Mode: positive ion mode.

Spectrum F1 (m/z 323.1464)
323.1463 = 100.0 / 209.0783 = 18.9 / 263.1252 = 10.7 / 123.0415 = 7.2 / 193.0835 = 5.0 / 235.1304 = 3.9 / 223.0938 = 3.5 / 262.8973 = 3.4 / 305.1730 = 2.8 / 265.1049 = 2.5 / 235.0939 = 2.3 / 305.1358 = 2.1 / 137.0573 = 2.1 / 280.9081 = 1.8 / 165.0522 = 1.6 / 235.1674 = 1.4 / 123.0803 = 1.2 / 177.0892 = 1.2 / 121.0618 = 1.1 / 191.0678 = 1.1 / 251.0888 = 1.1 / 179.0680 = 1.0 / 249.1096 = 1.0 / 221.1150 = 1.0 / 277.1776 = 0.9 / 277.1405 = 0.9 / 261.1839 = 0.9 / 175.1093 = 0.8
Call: C15H24NaO6+; most likely C15H24O6 as [M+Na]+. No structure assigned. (p = 0.75). Retention 2.8 min.
Assigned peaks: 121.0618: C6H10NaO+ | 123.0415: C5H8NaO2+ | 123.0803: C8H11O+ | 137.0573: C6H10NaO2+ | 165.0522: C7H10NaO3+ | 175.1093: C10H16NaO+ | 179.0680: C8H12NaO3+ | 191.0678: C9H12NaO3+ | 193.0835: C9H14NaO3+ | 209.0783: C9H14NaO4+ | 221.1150: C11H18NaO3+ | 223.0938: C10H16NaO4+ | 235.0939: C11H16NaO4+ (C4H8O2 lost) | 235.1304: C12H20NaO3+ (C3H4O3 lost) | 249.1096: C12H18NaO4+ (C3H6O2 lost) | 251.0888: C11H16NaO5+ (C4H8O lost) | 263.1252: C13H20NaO4+ (C2H4O2 lost) | 265.1049: C12H18NaO5+ (C3H6O lost) | 277.1405: C14H22NaO4+ (CH2O2 lost) | 305.1358: C15H22NaO5+ (H2O lost) | 323.1463: precursor

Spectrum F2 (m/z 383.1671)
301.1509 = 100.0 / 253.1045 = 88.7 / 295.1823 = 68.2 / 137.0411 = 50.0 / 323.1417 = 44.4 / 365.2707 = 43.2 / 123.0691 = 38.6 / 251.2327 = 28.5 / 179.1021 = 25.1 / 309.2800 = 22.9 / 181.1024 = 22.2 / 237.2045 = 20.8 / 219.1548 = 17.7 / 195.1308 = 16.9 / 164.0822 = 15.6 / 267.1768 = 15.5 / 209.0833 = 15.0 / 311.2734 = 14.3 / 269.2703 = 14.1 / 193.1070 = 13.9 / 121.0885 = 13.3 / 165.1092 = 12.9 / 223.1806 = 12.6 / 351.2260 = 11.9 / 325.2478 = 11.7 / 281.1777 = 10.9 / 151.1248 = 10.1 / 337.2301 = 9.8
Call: Ion formula probably C17H28NaO8+. A better scan would help confirm this. Some main peaks are unassigned, so the spectrum may be mixed. Retention 2.6 min.

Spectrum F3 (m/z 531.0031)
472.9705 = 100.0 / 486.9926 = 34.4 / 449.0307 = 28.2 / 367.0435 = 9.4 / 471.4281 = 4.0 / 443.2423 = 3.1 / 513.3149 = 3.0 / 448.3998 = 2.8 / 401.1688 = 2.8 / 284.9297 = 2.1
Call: Likely inorganic or metal-containing ion. A better scan would help confirm this. (p = 0.78). Retention 2.7 min.

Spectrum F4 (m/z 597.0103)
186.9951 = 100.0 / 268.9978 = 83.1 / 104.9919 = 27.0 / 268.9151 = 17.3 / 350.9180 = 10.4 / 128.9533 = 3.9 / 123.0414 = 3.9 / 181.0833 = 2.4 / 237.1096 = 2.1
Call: Likely salt cluster ion: C14H21O14Na8+. (p = 0.94). Retention 2.7 min.

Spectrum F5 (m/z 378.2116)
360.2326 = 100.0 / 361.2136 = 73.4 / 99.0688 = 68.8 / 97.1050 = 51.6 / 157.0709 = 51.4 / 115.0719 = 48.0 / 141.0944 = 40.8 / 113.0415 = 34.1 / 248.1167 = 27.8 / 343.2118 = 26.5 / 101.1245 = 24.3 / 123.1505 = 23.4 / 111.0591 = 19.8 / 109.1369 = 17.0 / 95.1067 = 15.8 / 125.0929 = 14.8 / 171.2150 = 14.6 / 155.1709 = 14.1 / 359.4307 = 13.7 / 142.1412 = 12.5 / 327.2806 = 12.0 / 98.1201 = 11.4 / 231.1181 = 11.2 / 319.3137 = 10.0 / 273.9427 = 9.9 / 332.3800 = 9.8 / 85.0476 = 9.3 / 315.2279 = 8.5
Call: Ion formula probably C17H32NO8+. A better scan would help confirm this. Some main peaks are unassigned, so the spectrum may be mixed. Retention 3.0 min.

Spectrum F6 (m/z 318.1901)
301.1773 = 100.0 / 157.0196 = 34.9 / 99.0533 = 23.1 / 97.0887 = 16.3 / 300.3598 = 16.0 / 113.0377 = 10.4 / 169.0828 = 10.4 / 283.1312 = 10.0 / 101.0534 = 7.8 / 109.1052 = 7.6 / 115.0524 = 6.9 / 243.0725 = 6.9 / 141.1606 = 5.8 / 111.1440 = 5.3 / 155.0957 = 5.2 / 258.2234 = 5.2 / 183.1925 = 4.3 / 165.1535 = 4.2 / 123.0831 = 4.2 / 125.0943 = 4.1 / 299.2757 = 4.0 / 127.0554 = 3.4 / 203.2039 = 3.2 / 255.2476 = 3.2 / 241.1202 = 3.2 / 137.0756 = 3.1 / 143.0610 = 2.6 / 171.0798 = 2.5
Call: The ion is C15H28NO6+. A better scan would help confirm this. Some main peaks are unassigned, so the spectrum may be mixed. Retention 3.3 min.

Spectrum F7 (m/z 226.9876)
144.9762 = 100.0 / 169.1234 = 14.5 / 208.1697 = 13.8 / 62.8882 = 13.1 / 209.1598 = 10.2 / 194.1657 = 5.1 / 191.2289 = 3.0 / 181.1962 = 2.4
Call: Likely salt cluster ion: C4H7O5Na4+. A better scan would help confirm this. (p = 0.95). Retention 2.7 min.

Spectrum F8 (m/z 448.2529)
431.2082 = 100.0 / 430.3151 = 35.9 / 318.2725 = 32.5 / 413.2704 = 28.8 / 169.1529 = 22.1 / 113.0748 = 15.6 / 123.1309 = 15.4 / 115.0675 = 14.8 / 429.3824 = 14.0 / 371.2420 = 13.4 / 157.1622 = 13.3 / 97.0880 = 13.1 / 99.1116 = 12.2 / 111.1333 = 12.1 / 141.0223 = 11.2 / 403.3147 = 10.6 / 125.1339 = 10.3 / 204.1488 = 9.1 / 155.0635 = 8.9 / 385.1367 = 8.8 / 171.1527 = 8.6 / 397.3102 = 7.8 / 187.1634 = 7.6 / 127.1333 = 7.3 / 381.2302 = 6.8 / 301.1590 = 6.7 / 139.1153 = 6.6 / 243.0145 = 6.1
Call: Ion formula probably C21H38NO9+. A better scan would help confirm this. Some main peaks are unassigned, so the spectrum may be mixed. Retention 3.2 min.

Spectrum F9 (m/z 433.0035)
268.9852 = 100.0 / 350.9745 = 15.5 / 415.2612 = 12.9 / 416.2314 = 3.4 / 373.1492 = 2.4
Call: Likely salt cluster ion: C10H15O10Na6+. A better scan would help confirm this. (p = 0.85). Retention 2.8 min.

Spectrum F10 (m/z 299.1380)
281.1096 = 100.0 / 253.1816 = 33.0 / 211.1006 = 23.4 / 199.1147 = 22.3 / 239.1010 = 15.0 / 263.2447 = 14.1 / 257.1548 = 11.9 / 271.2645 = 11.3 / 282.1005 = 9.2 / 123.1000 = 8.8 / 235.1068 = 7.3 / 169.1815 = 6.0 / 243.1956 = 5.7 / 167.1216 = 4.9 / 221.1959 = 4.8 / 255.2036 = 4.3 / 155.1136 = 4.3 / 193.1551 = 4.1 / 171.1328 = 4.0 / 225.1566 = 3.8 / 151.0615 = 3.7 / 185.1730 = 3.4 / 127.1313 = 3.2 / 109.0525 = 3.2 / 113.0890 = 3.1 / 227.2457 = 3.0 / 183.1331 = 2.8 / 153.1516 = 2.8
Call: Ion formula probably C17H19N2O3+. A better scan would help confirm this. Some main peaks are unassigned, so the spectrum may be mixed. Retention 3.1 min.

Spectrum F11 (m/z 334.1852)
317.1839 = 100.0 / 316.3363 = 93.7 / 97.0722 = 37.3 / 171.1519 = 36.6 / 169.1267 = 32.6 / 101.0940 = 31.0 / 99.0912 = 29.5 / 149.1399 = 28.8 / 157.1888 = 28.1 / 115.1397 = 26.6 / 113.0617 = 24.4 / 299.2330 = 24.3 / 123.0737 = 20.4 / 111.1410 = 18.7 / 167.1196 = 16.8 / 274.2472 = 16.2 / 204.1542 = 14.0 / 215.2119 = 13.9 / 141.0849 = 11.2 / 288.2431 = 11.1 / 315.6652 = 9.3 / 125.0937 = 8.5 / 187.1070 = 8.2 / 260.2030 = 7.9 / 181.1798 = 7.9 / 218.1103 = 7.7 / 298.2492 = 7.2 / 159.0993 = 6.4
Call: The ion is C15H28NO7+. A better scan would help confirm this. Some main peaks are unassigned, so the spectrum may be mixed. Retention 3.2 min.

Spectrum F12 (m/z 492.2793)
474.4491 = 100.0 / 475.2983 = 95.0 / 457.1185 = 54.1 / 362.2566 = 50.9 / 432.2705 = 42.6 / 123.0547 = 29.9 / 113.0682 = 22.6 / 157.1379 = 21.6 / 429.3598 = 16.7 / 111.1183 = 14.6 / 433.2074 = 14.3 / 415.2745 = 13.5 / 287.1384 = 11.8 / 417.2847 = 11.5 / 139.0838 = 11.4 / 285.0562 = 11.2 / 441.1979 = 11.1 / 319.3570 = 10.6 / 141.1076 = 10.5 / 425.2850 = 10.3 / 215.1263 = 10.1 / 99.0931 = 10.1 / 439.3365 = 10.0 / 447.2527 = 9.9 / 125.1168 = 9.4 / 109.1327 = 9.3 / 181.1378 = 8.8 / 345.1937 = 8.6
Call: The ion is C23H42NO10+. A better scan would help confirm this. Retention 3.2 min.

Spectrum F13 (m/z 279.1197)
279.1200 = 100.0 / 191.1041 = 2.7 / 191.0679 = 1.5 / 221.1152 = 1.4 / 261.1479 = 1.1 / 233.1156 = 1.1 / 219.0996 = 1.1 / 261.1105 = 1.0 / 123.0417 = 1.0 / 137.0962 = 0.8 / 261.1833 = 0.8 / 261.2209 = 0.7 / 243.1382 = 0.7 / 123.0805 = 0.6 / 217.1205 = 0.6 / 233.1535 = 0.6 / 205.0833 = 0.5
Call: Ion formula probably C13H20NaO5+. A better scan would help confirm this. (p = 0.74). Retention 2.9 min.
Assigned peaks: 123.0417: C5H8NaO2+ | 123.0805: C8H11O+ | 137.0962: C9H13O+ | 191.0679: C9H12NaO3+ (C4H8O2 lost) | 191.1041: C10H16NaO2+ (C3H4O3 lost) | 205.0833: C10H14NaO3+ (C3H6O2 lost) | 219.0996: C11H16NaO3+ (C2H4O2 lost) | 221.1152: C11H18NaO3+ (C2H2O2 lost) | 279.1200: precursor

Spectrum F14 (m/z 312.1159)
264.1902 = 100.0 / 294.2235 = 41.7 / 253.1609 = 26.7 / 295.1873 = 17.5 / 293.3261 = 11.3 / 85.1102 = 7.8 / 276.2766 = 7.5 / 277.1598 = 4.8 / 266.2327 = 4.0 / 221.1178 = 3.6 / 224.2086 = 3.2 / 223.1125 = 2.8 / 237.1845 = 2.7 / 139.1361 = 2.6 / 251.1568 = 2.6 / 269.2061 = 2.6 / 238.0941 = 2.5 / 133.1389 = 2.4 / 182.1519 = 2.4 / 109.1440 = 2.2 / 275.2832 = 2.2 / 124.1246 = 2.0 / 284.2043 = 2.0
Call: The ion is C17H18N3OS+. A better scan would help confirm this. Some main peaks are unassigned, so the spectrum may be mixed. Retention 3.0 min.

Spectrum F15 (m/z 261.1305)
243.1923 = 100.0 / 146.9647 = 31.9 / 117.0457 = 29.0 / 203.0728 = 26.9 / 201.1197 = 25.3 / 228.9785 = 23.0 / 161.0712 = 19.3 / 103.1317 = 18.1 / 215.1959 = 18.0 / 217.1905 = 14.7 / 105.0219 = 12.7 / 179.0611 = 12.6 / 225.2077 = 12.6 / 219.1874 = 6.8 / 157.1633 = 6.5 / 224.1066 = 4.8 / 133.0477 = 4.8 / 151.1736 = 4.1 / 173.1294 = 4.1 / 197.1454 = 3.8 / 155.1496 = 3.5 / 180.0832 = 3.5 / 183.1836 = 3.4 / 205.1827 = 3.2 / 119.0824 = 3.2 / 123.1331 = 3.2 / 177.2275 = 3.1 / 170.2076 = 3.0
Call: Ion formula probably C10H22NaO6+. Another ion of the same compound would help confirm this. Some main peaks are unassigned, so the spectrum may be mixed. Retention 2.7 min.

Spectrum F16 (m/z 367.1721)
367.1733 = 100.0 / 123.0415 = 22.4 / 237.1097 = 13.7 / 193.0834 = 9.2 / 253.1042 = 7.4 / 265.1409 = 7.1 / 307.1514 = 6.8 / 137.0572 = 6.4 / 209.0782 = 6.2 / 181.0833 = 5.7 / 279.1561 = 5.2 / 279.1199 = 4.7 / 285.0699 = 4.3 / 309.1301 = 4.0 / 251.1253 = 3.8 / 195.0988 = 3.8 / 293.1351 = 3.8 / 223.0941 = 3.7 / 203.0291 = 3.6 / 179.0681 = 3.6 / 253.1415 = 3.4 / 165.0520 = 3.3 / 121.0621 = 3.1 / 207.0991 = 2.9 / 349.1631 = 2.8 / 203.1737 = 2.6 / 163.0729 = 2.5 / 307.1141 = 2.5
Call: C17H28NaO7+; most likely C17H28O7 as [M+Na]+. No structure assigned. (p = 0.84). Retention 2.8 min.
Assigned peaks: 121.0621: C6H10NaO+ | 123.0415: C5H8NaO2+ | 137.0572: C6H10NaO2+ | 163.0729: C8H12NaO2+ | 165.0520: C7H10NaO3+ | 179.0681: C8H12NaO3+ | 181.0833: C8H14NaO3+ | 193.0834: C9H14NaO3+ | 195.0988: C9H16NaO3+ | 207.0991: C10H16NaO3+ | 209.0782: C9H14NaO4+ | 223.0941: C10H16NaO4+ | 237.1097: C11H18NaO4+ | 251.1253: C12H20NaO4+ | 253.1042: C11H18NaO5+ | 265.1409: C13H22NaO4+ | 279.1199: C13H20NaO5+ (C4H8O2 lost) | 279.1561: C14H24NaO4+ (C3H4O3 lost) | 293.1351: C14H22NaO5+ (C3H6O2 lost) | 307.1141: C14H20NaO6+ (C3H8O lost) | 307.1514: C15H24NaO5+ (C2H4O2 lost) | 309.1301: C14H22NaO6+ (C3H6O lost) | 367.1733: precursor

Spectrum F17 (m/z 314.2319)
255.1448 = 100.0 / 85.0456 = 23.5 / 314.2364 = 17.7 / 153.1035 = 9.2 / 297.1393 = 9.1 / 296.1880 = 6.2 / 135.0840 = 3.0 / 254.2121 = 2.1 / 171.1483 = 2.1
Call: Ion formula probably C17H32NO4+. A better scan would help confirm this. Retention 3.1 min.

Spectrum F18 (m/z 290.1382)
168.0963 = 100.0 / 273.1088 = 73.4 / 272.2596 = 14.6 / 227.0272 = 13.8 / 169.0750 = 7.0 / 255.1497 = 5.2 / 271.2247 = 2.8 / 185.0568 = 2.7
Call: The ion is C16H20NO4+. A better scan would help confirm this. Some main peaks are unassigned, so the spectrum may be mixed. Retention 2.8 min.

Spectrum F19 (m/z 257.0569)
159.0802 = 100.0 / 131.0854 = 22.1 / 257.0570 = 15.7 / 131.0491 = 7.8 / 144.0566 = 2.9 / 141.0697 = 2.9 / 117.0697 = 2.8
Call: Formula candidates: C11H14O5P+ 0.48; C12H14ClO4+ 0.18; C13H14KO3+ 0.09. Neutral losses: H3PO4 to 159.0802. Low-mass fragments fit 131.0854 C10H11+. Retention 3.0 min.

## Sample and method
Acquired on: LTQ Velos ETD
This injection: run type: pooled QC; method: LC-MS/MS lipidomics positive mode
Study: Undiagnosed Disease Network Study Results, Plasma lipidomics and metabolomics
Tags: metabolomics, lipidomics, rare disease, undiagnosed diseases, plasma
